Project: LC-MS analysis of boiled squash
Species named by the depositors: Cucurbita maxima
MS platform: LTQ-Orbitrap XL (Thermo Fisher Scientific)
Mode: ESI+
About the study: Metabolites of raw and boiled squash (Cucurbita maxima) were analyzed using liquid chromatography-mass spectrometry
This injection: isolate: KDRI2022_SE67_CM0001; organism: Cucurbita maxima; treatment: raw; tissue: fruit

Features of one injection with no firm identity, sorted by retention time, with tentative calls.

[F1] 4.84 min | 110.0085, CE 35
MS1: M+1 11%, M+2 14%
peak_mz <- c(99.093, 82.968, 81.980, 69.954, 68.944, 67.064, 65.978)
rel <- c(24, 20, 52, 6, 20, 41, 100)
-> Reads as inorganic or metal-containing ion. This scan alone may not settle the call. (p = 0.78)

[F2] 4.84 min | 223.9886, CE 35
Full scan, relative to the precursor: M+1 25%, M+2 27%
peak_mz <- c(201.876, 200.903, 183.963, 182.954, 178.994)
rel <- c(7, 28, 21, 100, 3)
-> Reads as inorganic or metal-containing ion. (p = 0.65)

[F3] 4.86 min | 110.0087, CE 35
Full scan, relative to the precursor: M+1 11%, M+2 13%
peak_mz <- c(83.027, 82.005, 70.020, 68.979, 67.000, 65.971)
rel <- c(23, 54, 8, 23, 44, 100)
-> Reads as inorganic or metal-containing ion. This scan alone may not settle the call. (p = 0.78)

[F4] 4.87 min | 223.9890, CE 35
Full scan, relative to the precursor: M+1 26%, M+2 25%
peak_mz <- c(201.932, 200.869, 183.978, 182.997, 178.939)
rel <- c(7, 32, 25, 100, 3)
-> Reads as inorganic or metal-containing ion. This scan alone may not settle the call. (p = 0.78)

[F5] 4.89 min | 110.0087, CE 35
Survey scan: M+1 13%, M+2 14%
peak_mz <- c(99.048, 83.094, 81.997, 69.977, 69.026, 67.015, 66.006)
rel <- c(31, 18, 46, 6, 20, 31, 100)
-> Reads as inorganic or metal-containing ion. This scan alone may not settle the call. (p = 0.76)

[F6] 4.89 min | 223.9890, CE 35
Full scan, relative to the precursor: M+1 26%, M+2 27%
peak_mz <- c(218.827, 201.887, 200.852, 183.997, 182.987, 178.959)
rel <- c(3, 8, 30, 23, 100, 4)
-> Reads as inorganic or metal-containing ion. This scan alone may not settle the call. (p = 0.78)

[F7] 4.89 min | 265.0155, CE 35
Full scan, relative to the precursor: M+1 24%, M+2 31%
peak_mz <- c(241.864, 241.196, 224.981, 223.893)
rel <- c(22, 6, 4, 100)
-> Reads as inorganic or metal-containing ion. (p = 0.65)

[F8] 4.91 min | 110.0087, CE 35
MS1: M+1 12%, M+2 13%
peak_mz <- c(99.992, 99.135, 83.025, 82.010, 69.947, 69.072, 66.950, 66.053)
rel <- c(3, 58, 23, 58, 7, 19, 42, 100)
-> Reads as inorganic or metal-containing ion. This scan alone may not settle the call. (p = 0.77)

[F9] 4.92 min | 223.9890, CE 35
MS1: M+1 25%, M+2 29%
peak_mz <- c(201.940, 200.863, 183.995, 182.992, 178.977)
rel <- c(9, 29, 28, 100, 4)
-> Reads as inorganic or metal-containing ion. This scan alone may not settle the call. (p = 0.78)

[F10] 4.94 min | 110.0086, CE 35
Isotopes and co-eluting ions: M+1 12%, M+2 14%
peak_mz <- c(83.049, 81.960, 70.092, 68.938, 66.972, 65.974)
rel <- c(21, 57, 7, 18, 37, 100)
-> Reads as inorganic or metal-containing ion. (p = 0.65)

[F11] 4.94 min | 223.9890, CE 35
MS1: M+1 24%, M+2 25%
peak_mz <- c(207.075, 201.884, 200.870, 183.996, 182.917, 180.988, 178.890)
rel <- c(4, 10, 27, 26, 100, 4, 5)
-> Reads as inorganic or metal-containing ion. (p = 0.65)

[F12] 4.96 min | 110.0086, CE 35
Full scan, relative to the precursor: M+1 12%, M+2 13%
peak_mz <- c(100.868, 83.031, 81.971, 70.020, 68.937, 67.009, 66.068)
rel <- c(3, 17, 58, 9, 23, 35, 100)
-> Reads as inorganic or metal-containing ion. This scan alone may not settle the call. (p = 0.78)

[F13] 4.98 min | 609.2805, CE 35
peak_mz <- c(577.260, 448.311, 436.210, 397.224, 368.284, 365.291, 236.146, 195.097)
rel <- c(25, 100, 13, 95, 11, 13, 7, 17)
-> Best ion formula, uncertain: C33H41N2O9+. This scan alone may not settle the call. (p = 0.86).
Assigned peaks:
577.260 C32H37N2O8+
436.210 C26H30NO5+
195.097 C6H15N2O5+

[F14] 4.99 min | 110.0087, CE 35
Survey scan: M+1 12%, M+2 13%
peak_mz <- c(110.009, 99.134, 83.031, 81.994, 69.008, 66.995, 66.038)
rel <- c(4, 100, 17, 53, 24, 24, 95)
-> Reads as inorganic or metal-containing ion. This scan alone may not settle the call. (p = 0.77)

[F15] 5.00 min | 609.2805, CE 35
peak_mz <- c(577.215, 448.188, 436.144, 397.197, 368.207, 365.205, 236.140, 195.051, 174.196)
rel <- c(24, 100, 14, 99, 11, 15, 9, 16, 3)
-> Tentatively Reserpine, COC(=O)C1C2CC3c4[nH]c5cc(OC)ccc5c4CCN3CC2CC(OC(=O)c2cc(OC)c(OC)c(OC)c2)C1OC (C33H40N2O9, [M+H]+). This scan alone may not settle the call. (p = 0.57).
Chance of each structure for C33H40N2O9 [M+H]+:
0.57 Reserpine, COC(=O)C1C2CC3c4[nH]c5cc(OC)ccc5c4CCN3CC2CC(OC(=O)c2cc(OC)c(OC)c(OC)c2)C1OC
0.09 Methoserpidine, COC(=O)C1C2CC3c4[nH]c5ccc(OC)cc5c4CCN3CC2CC(OC(=O)c2cc(OC)c(OC)c(OC)c2)C1OC
0.34 other
Assigned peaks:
368.207 C19H30NO6+
365.205 C19H29N2O5+
195.051 C6H11O7+
